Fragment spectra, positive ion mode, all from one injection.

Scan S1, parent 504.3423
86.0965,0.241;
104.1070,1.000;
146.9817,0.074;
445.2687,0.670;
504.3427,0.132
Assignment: Tentatively the lipid LPC O-16:0 (C24H52NO6P, [M+Na]+). Retention time: 387 s.
Annotated peaks: 86.0965 = C5H12N+; 104.1070 = C5H14NO+; 146.9817 = C2H5NaO4P+; 445.2687 = C21H43NaO6P+; 504.3427 = C24H52NNaO6P+ precursor

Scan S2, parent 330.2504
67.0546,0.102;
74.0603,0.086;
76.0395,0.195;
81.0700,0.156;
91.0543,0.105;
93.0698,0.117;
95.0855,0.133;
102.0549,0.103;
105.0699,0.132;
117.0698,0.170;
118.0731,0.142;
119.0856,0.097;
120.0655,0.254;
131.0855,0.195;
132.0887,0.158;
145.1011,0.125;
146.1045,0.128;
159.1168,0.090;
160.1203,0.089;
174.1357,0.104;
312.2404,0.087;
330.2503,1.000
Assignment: Ion formula C22H33O2+; adduct and structure open. Likely class: Fatty Acyls. The selected precursor is its M+1 isotope peak. Retention time: 388 s.

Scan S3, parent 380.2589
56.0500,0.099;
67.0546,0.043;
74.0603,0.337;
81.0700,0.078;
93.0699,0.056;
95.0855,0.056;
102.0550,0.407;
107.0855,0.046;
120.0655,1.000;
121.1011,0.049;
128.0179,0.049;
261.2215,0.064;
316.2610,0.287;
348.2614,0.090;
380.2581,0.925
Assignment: Low-mass fragments fit 120.0655 C4H10NO3+, 102.0550 C4H8NO2+, 95.0855 C7H11+, 93.0699 C7H9+, 81.0700 C6H9+, 74.0603 C3H8NO+, 56.0500 C3H6N+. Retention time: 392 s.

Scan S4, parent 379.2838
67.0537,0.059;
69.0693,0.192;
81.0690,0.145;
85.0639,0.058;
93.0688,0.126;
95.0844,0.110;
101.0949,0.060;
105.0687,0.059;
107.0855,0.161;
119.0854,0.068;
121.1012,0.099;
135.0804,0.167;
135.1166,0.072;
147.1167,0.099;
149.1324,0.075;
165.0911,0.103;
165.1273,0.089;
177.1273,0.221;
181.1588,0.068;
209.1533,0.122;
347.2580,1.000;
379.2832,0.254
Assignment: Ion C23H39O4+, likely [M+H]+ of C23H38O4; structure open. Retention time: 388 s.
Annotated peaks: 67.0537 = C5H7+; 69.0693 = C5H9+; 81.0690 = C6H9+; 85.0639 = C5H9O+; 107.0855 = C8H11+; 119.0854 = C9H11+; 121.1012 = C9H13+; 135.0804 = C9H11O+; 135.1166 = C10H15+; 147.1167 = C11H15+; 149.1324 = C11H17+; 165.0911 = C10H13O2+; 165.1273 = C11H17O+; 177.1273 = C12H17O+; 181.1588 = C12H21O+; 209.1533 = C13H21O2+; 347.2580 = C22H35O3+; 379.2832 = C23H39O4+ precursor

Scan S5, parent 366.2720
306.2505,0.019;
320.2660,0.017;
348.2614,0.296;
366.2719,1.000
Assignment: Tentative composition C22H37O4+. The selected precursor is its M+1 isotope peak. Retention time: 394 s.

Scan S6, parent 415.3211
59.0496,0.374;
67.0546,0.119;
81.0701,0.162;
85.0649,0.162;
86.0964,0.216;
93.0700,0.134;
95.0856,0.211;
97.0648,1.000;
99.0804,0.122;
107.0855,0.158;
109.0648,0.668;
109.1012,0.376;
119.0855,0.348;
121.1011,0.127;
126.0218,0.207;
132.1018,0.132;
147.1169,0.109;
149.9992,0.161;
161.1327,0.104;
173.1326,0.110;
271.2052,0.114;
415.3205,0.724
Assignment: Low-mass fragments fit 173.1326 C13H17+, 161.1327 C12H17+, 147.1169 C11H15+, 132.1018 C6H14NO2+, 121.1011 C9H13+, 119.0855 C9H11+, 109.1012 C8H13+, 109.0648 C7H9O+, 107.0855 C8H11+, 99.0804 C6H11O+, 97.0648 C6H9O+, 95.0856 C7H11+, 93.0700 C7H9+, 86.0964 C5H12N+, 85.0649 C5H9O+, 81.0701 C6H9+, 67.0546 C5H7+, 59.0496 C3H7O+. Retention time: 390 s.

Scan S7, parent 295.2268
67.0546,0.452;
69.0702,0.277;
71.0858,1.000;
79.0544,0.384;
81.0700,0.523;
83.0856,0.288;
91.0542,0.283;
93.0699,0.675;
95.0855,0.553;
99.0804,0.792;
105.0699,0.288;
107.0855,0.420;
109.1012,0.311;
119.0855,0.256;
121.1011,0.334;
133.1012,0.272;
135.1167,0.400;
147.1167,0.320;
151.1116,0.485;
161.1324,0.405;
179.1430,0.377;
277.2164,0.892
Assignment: Tentatively the lipid FA 18:3;O (C18H30O3, [M+H]+). Retention time: 394 s.
Annotated peaks: 67.0546 = C5H7+; 69.0702 = C5H9+; 71.0858 = C5H11+; 79.0544 = C6H7+; 81.0700 = C6H9+; 83.0856 = C6H11+; 91.0542 = C7H7+; 93.0699 = C7H9+; 95.0855 = C7H11+; 99.0804 = C6H11O+; 105.0699 = C8H9+; 107.0855 = C8H11+; 109.1012 = C8H13+; 119.0855 = C9H11+; 121.1011 = C9H13+; 133.1012 = C10H13+; 135.1167 = C10H15+; 147.1167 = C11H15+; 151.1116 = C10H15O+; 161.1324 = C12H17+; 179.1430 = C12H19O+; 277.2164 = C18H29O2+

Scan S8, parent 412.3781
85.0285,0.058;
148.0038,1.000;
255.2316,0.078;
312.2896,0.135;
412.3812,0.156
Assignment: Ion formula C25H50NO3+; adduct and structure open. A better scan would help confirm this. Retention time: 393 s.

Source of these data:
Source given for the study: environmental samples
Instrument: Q Exactive
Method: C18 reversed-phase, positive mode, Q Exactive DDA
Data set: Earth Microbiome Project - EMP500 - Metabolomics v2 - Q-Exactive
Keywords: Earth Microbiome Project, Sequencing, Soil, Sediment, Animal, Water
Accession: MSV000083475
